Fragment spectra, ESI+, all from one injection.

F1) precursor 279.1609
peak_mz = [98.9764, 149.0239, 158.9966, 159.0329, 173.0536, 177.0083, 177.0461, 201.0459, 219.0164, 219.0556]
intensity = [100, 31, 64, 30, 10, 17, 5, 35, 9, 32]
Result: Probably not a sample metabolite as such: calcium adduct ion, CaC10H27N2O4+. Elutes at 472 s.

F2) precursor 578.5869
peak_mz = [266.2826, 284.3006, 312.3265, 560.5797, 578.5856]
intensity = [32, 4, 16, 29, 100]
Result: Ion formula C38H76NO2+; adduct and structure open. Elutes at 489 s.
Chance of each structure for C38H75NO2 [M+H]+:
N-[(E,2S,3R)-3-hydroxyoctadec-4-en-2-yl]icosanamide, CCCCCCCCCCCCCC=CC(O)C(C)NC(=O)CCCCCCCCCCCCCCCCCCC, p=30%
N-[(E,2R)-1-hydroxyoctadec-4-en-2-yl]icosanamide, CCCCCCCCCCCCCC=CCC(CO)NC(=O)CCCCCCCCCCCCCCCCCCC, p=5%
other, p=65%
Peak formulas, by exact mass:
578.5856 = C38H76NO2+ (precursor)
560.5797 = C38H74NO+ loss of H2O
312.3265 = C20H42NO+

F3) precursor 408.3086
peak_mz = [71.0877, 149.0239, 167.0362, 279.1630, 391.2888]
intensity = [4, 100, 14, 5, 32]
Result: C24H42NO4+; most likely C24H38O4 as [M+NH4]+. No structure assigned. Likely class: Benzene and substituted derivatives. Elutes at 334 s.
Chance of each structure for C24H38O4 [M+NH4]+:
Bis(2-ethylhexyl) terephthalate, CCCCC(CC)COC(=O)c1ccc(C(=O)OCC(CC)CCCC)cc1, p=30%
bis(2-ethylhexyl) benzene-1,3-dicarboxylate, CCCCC(CC)COC(=O)c1cccc(C(=O)OCC(CC)CCCC)c1, p=9%
dioctyl benzene-1,4-dicarboxylate, CCCCCCCCOC(=O)c1ccc(C(=O)OCCCCCCCC)cc1, p=6%
bis(6-methylheptyl) benzene-1,3-dicarboxylate, CC(C)CCCCCOC(=O)c1cccc(C(=O)OCCCCCC(C)C)c1, p=4%
dioctyl benzene-1,3-dicarboxylate, CCCCCCCCOC(=O)c1cccc(C(=O)OCCCCCCCC)c1, p=4%
other, p=47%
Peak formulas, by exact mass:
149.0239 = C8H5O3+

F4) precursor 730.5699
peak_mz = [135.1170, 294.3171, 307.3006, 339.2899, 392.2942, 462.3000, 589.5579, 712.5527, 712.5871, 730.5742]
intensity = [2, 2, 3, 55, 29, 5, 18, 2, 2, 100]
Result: Tentatively the lipid PE O-36:2 (C41H80NO7P, [M+H]+). Elutes at 465 s.
Peak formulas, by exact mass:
730.5742 = C41H81NO7P+ (precursor)
589.5579 = C39H73O3+ loss of C2H8NO4P
462.3000 = C23H45NO6P+
339.2899 = C21H39O3+
307.3006 = C21H39O+
294.3171 = C20H40N+

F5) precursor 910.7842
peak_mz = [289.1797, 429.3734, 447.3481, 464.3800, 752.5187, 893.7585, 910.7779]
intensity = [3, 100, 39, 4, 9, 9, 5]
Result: C58H104NO6+; most likely C29H50O3 as [2M+NH4]+. No structure assigned. Another ion of the same compound would help confirm this. Elutes at 336 s.
Peak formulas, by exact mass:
910.7779 = C58H104NO6+ (precursor)
893.7585 = C58H101O6+ loss of NH3
447.3481 = C28H47O4+
429.3734 = C29H49O2+

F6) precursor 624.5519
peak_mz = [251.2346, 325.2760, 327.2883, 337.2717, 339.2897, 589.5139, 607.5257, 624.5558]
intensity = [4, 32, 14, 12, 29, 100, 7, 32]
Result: Tentative composition C38H74NO5+. This scan alone may not settle the call. Elutes at 472 s.

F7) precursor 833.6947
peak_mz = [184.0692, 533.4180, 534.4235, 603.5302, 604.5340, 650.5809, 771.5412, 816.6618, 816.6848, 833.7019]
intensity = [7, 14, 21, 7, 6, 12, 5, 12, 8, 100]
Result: Tentative composition C50H93N2O7+. Another ion of the same compound would help confirm this. Elutes at 517 s.
Peak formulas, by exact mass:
833.7019 = C50H93N2O7+ (precursor)
604.5340 = C38H70NO4+
603.5302 = C34H71N2O6+

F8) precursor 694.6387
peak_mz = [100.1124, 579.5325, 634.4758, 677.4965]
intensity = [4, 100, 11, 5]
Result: Tentative composition C43H84NO5+. Elutes at 483 s.
Peak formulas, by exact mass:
579.5325 = C37H71O4+ loss of C6H13NO
100.1124 = C6H14N+

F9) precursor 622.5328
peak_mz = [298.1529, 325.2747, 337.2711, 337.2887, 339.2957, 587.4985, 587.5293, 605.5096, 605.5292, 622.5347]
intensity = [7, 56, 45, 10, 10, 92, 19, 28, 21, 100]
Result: Precursor loses NH3 to 605.5096, H2O + NH3 to 587.4985. Elutes at 449 s.

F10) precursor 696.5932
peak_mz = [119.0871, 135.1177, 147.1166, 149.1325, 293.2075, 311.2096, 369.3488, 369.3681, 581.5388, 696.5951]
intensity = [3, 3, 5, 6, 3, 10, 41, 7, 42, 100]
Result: By mass alone: 149.1325 C11H17+, 147.1166 C11H15+, 135.1177 C10H15+. Elutes at 488 s.

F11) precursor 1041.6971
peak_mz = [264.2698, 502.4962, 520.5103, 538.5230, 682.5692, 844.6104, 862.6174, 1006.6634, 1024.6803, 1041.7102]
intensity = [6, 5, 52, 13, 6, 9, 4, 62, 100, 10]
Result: C52H101N2O18+; most likely C52H97NO18 as [M+NH4]+. No structure assigned. Likely class: Sphingolipids. Elutes at 344 s.
Chance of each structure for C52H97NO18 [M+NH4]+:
CCCCCCCCCCCCCC=CC(O)C(COC1OC(CO)C(OC2OC(CO)C(OC3OC(CO)C(O)C(O)C3O)C(O)C2O)C(O)C1O)NC(=O)CCCCCCCCCCCCCCC, p=30%
iGb3Cer d18:0/16:1, CCCCCCCCCC=CCCCCC(=O)NC(COC1OC(CO)C(OC2OC(CO)C(O)C(OC3OC(CO)C(O)C(O)C3O)C2O)C(O)C1O)C(O)CCCCCCCCCCCCCCC, p=9%
CCCCCCCCCCCCCC=CC(O)C(COC1OC(COC2OC(COC3OC(CO)C(O)C(O)C3O)C(O)C(O)C2O)C(O)C(O)C1O)NC(=O)CCCCCCCCCCCCCCC, p=6%
CCCCCCCCCCC=CCCCCCCCCCCCC(=O)NC(COC1OC(CO)C(OC2OC(CO)C(OC3OC(CO)C(O)C(O)C3O)C(O)C2O)C(O)C1O)C(O)CCCCCCC, p=3%
other, p=52%
Peak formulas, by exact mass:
1041.7102 = C52H101N2O18+ (precursor)
1024.6803 = C52H98NO18+ loss of NH3
1006.6634 = C52H96NO17+ loss of H2O + NH3
502.4962 = C34H64NO+
264.2698 = C18H34N+

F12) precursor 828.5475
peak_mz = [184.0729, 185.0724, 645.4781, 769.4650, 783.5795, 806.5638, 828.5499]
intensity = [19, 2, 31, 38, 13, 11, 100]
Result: Tentative composition C46H80NNaO8P+. Likely class: Glycerophospholipids. This scan alone may not settle the call. Elutes at 371 s.

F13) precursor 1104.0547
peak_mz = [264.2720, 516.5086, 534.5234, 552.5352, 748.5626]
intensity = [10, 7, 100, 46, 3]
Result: Tentative composition C70H139N2O6+. Much of the strong signal is not assigned to this ion. Elutes at 435 s.

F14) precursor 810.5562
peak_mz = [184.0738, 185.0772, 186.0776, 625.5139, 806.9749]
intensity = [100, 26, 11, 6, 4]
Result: Tentative composition C45H81NO9P+. Elutes at 371 s.
Peak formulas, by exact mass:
184.0738 = C5H15NO4P+

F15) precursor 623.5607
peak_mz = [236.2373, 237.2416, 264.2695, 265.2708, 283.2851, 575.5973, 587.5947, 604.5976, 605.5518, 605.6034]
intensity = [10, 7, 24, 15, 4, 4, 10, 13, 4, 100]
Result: Ion formula C39H75O5+; adduct and structure open. Much of the strong signal is not assigned to this ion. Elutes at 513 s.

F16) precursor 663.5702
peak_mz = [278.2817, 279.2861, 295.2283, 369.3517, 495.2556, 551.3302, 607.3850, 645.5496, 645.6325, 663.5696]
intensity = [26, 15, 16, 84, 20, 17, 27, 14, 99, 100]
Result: Ion formula C45H75O3+; adduct and structure open. This scan alone may not settle the call. Elutes at 515 s.

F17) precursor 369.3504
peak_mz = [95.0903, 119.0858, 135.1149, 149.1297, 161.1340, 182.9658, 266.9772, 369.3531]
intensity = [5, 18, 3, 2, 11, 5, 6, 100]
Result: Tentative composition C27H45+. May be an in-source fragment. Elutes at 484 s.

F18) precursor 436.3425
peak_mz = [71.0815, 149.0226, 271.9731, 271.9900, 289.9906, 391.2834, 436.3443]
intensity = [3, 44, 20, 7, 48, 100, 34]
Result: Tentative composition C26H46NO4+. This scan alone may not settle the call. Elutes at 518 s.

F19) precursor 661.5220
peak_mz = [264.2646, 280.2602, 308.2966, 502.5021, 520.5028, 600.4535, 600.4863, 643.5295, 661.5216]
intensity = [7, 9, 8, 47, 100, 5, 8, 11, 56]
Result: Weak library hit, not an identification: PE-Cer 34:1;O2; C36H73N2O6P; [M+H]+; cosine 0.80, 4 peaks. Elutes at 359 s.

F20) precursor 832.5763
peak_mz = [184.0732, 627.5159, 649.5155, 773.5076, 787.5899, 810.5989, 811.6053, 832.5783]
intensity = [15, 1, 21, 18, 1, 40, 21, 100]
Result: Tentative composition C46H84NNaO8P+. This scan alone may not settle the call. Elutes at 412 s.

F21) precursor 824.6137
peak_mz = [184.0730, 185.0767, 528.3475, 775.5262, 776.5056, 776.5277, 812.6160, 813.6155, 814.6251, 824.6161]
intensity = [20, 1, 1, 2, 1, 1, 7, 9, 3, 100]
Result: Tentative composition C47H87NO8P+. Elutes at 425 s.
Peak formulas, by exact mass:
824.6161 = C47H87NO8P+ (precursor)
528.3475 = C28H51NO6P+
184.0730 = C5H15NO4P+

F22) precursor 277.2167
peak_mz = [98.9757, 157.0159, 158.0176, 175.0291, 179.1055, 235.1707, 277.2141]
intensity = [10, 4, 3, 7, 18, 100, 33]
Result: Precursor loses C3H6 to 235.1707. Tentative formulas, best first: C18H29O2+ 0.20. Elutes at 342 s.

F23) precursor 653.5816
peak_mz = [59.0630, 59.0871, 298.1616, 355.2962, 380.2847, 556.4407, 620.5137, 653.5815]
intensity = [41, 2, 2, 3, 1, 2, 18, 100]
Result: Ion formula C39H77N2O5+; adduct and structure open. Another ion of the same compound would help confirm this. Elutes at 483 s.

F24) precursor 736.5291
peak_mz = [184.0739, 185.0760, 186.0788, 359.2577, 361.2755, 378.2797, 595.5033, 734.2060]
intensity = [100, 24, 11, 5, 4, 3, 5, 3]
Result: Tentative composition C42H75NO7P+. Likely class: Glycerophospholipids. Elutes at 391 s.
Peak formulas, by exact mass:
361.2755 = C23H37O3+
359.2577 = C23H35O3+
184.0739 = C5H15NO4P+

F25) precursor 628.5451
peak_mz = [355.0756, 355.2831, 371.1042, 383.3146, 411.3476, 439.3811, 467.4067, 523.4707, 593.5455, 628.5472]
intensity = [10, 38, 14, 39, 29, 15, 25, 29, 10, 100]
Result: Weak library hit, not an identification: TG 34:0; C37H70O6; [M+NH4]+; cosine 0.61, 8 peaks. Elutes at 502 s.

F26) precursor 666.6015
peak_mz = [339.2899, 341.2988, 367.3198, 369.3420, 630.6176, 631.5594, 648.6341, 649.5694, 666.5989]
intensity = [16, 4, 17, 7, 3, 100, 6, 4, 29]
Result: Ion formula C41H80NO5+; adduct and structure open. This scan alone may not settle the call. Elutes at 516 s.

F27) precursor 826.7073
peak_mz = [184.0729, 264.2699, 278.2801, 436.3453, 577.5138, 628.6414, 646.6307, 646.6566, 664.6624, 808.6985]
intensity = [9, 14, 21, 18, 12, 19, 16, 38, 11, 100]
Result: Precursor loses H2O to 808.6985, C6H10O5 to 664.6624. Elutes at 514 s.

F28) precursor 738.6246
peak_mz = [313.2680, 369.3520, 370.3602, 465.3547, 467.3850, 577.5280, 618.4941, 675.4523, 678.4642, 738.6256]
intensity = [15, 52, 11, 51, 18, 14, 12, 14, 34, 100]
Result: Tentative composition C44H84NO7+. This scan alone may not settle the call. Elutes at 485 s.

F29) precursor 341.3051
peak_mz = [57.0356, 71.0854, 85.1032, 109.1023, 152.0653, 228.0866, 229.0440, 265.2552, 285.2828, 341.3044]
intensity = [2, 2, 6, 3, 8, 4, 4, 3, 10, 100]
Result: Ion formula C21H41O3+; adduct and structure open. May be an in-source fragment. Elutes at 507 s.

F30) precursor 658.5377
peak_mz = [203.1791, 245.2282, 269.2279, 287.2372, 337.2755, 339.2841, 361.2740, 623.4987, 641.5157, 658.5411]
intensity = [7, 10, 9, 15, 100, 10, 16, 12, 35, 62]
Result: Tentative composition C41H72NO5+. Elutes at 436 s.
Peak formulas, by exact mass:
658.5411 = C41H72NO5+ (precursor)
641.5157 = C41H69O5+ loss of NH3
361.2740 = C23H37O3+
337.2755 = C21H37O3+
287.2372 = C20H31O+
269.2279 = C20H29+
245.2282 = C18H29+
203.1791 = C15H23+

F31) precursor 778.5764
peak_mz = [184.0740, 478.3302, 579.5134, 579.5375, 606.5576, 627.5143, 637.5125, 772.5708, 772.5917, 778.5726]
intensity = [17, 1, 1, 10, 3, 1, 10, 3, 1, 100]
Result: Tentative composition C45H81NO7P+. This scan alone may not settle the call. Elutes at 386 s.
Peak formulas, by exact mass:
778.5726 = C45H81NO7P+ (precursor)
579.5375 = C37H71O4+ loss of C8H10NO3P
478.3302 = C24H49NO6P+
184.0740 = C5H15NO4P+

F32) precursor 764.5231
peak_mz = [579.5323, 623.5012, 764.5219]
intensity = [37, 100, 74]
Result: Ion formula C43H75NO8P+; adduct and structure open. Elutes at 378 s.

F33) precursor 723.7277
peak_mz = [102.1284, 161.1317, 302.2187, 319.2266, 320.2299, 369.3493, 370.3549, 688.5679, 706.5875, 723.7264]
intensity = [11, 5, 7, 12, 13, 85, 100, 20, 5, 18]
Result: By mass alone: 102.1284 C6H16N+. Tentative formulas, best first: C46H95N2O3+ 0.12. Elutes at 514 s.

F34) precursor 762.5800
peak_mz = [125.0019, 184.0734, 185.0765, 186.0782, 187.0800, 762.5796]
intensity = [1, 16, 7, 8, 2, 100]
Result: Tentative composition C43H82NNaO6P+. Another ion of the same compound would help confirm this. Elutes at 375 s.

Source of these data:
Sample origin: Homo sapiens
Sample metadata: clinical group: metabolic syndrome; time: visit 1; material: plasma
Project: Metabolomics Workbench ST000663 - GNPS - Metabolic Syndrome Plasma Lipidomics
